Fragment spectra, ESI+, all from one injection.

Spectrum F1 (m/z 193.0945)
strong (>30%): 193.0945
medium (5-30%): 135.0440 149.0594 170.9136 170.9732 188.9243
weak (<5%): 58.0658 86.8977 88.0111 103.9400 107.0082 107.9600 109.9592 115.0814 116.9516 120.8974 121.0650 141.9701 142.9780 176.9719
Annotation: Composition C8H14N2NaO2+; not identified further. This ion alone may not settle the call. It comes off at 58 s.

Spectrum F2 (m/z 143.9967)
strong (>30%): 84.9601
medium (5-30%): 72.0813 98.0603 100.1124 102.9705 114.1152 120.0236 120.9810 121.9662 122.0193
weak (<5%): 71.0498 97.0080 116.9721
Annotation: Reads as inorganic or metal-containing ion. This scan alone may not settle the call. (p = 0.78). It comes off at 70 s.

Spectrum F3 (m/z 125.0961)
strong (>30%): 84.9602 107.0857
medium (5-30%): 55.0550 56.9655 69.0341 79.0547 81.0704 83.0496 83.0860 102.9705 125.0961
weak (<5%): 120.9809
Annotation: C8H13O+; most likely C8H12O as [M+H]+. No structure assigned. Some main peaks are unassigned, so the spectrum may be mixed. It comes off at 55 s.

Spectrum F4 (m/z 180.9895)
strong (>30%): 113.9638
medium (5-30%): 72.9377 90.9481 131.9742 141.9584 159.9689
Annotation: Reads as inorganic or metal-containing ion. (p = 0.80). It comes off at 61 s.

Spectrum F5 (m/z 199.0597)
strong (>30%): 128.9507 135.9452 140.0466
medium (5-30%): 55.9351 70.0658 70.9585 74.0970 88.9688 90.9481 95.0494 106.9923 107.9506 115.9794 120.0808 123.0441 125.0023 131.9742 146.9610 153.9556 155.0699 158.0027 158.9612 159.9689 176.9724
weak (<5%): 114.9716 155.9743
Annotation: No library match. No confident formula. Low-mass fragments fit 123.0441 C7H7O2+, 120.0808 C8H10N+, 95.0494 C6H7O+. It comes off at 63 s.

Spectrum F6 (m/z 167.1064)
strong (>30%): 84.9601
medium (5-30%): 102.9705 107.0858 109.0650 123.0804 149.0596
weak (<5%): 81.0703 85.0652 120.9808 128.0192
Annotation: C10H15O2+; most likely C10H14O2 as [M+H]+. No structure assigned. Some main peaks are unassigned, so the spectrum may be mixed. It comes off at 65 s.

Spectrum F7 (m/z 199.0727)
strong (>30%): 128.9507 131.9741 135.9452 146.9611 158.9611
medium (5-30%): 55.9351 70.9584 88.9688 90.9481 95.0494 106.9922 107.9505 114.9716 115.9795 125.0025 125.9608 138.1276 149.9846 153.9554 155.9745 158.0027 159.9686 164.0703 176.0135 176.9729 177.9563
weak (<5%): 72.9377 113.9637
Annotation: Likely calcium adduct ion: CaC5H16N2O2Na+. (p = 0.73). It comes off at 57 s.

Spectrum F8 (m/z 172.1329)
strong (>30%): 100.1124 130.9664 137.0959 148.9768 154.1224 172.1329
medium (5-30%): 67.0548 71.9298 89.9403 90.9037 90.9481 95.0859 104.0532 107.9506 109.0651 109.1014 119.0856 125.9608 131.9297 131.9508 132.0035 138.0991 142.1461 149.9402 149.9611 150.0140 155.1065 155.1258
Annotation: Likely gabapentin, NCC1(CC(=O)O)CCCCC1 or a close isomer (C9H17NO2, [M+H]+). Some main peaks are unassigned, so the spectrum may be mixed. It comes off at 67 s.

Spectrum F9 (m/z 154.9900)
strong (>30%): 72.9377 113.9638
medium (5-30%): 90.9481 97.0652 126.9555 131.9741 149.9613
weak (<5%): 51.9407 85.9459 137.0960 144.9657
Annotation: Reads as inorganic or metal-containing ion. (p = 0.80). It comes off at 70 s.

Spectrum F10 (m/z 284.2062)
strong (>30%): 89.0602 [C4H9O2+ (loss of C8H21NO4)] 133.0858 [C6H13O3+ (loss of C6H17NO3)] 239.1484 [C10H23O6+ (loss of C2H7N)]
medium (5-30%): 90.0635 134.0891 151.0965 [C6H15O4+ (loss of C6H15NO2)] 177.1119 240.1522
weak (<5%): 164.9205 195.1225 [C8H19O5+ (loss of C4H11NO)]
Annotation: [M+NH4]+ of C12H26O6; best candidate, uncertain: 3,6,9,12,15-Pentaoxaheptadecan-1-ol, CCOCCOCCOCCOCCOCCO. (p = 0.55). It comes off at 60 s.
Candidates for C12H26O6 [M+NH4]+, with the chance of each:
- 3,6,9,12,15-Pentaoxaheptadecan-1-ol, CCOCCOCCOCCOCCOCCO 55%
- not listed 45%

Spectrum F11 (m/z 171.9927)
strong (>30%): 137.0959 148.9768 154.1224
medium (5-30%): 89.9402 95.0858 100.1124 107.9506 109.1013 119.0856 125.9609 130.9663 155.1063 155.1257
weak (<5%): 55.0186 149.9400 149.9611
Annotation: Reads as inorganic or metal-containing ion. This scan alone may not settle the call. (p = 0.78). It comes off at 71 s.

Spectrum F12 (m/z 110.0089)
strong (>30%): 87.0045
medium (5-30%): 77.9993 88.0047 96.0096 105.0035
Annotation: Likely magnesium adduct ion: MgC3H4NO2+. (p = 0.94). It comes off at 73 s.

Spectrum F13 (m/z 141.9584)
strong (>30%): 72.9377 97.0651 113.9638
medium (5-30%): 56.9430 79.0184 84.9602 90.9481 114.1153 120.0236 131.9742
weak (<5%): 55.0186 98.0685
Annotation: Likely iron adduct ion: FeC3H4NO2+. (p = 0.97). It comes off at 72 s.

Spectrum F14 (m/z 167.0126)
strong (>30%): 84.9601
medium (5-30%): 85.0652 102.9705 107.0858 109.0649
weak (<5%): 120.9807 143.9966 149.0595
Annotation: Likely calcium adduct ion: CaC5H7N2O2+. (p = 0.54). It comes off at 64 s.

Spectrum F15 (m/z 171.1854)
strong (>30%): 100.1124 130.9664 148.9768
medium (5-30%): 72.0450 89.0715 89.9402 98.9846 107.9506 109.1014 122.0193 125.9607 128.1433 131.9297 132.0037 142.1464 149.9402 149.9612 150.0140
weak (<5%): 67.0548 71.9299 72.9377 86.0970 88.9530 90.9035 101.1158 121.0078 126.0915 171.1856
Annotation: Tentative composition C10H23N2+. This scan alone may not settle the call. Some main peaks are unassigned, so the spectrum may be mixed. It comes off at 77 s.

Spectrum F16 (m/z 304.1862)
strong (>30%): 74.0606 [C3H8NO+] 86.0969 [C5H12N+] 100.0759 [C5H10NO+] 145.0969 [C6H13N2O2+ (loss of C7H13NO3)] 173.0918 [C7H13N2O3+ (loss of C6H13NO2)]
medium (5-30%): 58.0659 [C3H8N+] 83.0609 [C4H7N2+] 84.0448 [C4H6NO+] 90.9770 101.0794 102.0552 [C4H8NO2+] 110.0602 [C6H8NO+ (loss of C7H18N2O4)] 127.0865 [C6H11N2O+ (loss of C7H15NO4)] 130.0496 [C5H8NO3+ (loss of C8H18N2O2)] 132.1018 [C6H14NO2+ (loss of C7H12N2O3)] 146.1004 148.0602 [C5H10NO4+ (loss of C8H16N2O)] 155.0814 [C7H11N2O2+ (loss of C6H15NO3)] 174.0950 187.1438 [C9H19N2O2+ (loss of C4H7NO3)] 197.1280 [C10H17N2O2+ (loss of C3H9NO3)] 215.1387 [C10H19N2O3+ (loss of C3H7NO2)] 233.1490 [C10H21N2O4+ (loss of C3H5NO)] 243.1332 [C11H19N2O4+ (loss of C2H7NO)] 286.1757 [C13H24N3O4+ (loss of H2O)]
weak (<5%): 88.0397 [C3H6NO2+] 277.0262
Annotation: Tentatively Ala-Thr-Leu, CC(C)CC(NC(=O)C(NC(=O)C(C)N)C(C)O)C(=O)O or a related isomer (C13H25N3O5, [M+H]+). (p = 0.50). It comes off at 64 s.
Candidates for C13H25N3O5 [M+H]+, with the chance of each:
- Ala-Thr-Leu, CC(C)CC(NC(=O)C(NC(=O)C(C)N)C(C)O)C(=O)O 27%
- Ala-Thr-Ile, CCC(C)C(NC(=O)C(NC(=O)C(C)N)C(C)O)C(=O)O 7%
- not listed 66%

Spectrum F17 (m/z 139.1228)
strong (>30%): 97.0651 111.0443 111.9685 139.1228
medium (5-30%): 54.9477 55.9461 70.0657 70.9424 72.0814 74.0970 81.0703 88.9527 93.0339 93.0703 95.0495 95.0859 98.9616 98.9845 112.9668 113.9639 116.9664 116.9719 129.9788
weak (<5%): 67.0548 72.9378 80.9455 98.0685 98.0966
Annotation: Tentative composition C8H15N2+. This ion alone may not settle the call. Some main peaks are unassigned, so the spectrum may be mixed. It comes off at 77 s.

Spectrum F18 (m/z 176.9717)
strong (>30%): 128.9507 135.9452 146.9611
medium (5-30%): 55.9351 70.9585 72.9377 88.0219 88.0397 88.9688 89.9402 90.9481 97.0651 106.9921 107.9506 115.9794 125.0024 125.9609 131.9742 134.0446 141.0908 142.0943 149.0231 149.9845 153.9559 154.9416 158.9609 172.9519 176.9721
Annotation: Likely iron adduct ion: FeC3H7NO4+. (p = 0.94). It comes off at 73 s.

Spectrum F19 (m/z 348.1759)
strong (>30%): 126.0549 [C6H8NO2+] 154.0496 [C7H8NO3+ (loss of C7H18N2O4)] 189.0867 [C7H13N2O4+ (loss of C7H13NO3)] 217.0815 [C8H13N2O5+ (loss of C6H13NO2)]
medium (5-30%): 60.0451 [C2H6NO+] 86.0969 [C5H12N+] 87.0557 [C3H7N2O+] 102.0552 [C4H8NO2+] 132.1019 [C6H14NO2+] 136.0616 144.0653 [C6H10NO3+] 171.0762 [C7H11N2O3+ (loss of C7H15NO4)] 172.0602 [C7H10NO4+ (loss of C7H16N2O3)] 190.0902 197.1282 [C10H17N2O2+ (loss of C4H9NO5)] 218.0848 243.1334 [C11H19N2O4+ (loss of C3H7NO3)]
weak (<5%): 84.0448 [C4H6NO+] 105.0660 [C3H9N2O2+]
Annotation: Tentatively Ser-Glu-Ile, CCC(C)C(NC(=O)C(CCC(=O)O)NC(=O)C(N)CO)C(=O)O or a related isomer (C14H25N3O7, [M+H]+). (p = 0.52). It comes off at 57 s.
Candidates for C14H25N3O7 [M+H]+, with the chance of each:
- Ser-Glu-Leu, CC(C)CC(NC(=O)C(CCC(=O)O)NC(=O)C(N)CO)C(=O)O 24%
- Ser-Glu-Ile, CCC(C)C(NC(=O)C(CCC(=O)O)NC(=O)C(N)CO)C(=O)O 7%
- not listed 69%

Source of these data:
Sample origin: Homo sapiens
Acquired on: Q Exactive
Study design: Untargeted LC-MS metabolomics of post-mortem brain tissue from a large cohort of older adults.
This injection: material: brain tissue
Project: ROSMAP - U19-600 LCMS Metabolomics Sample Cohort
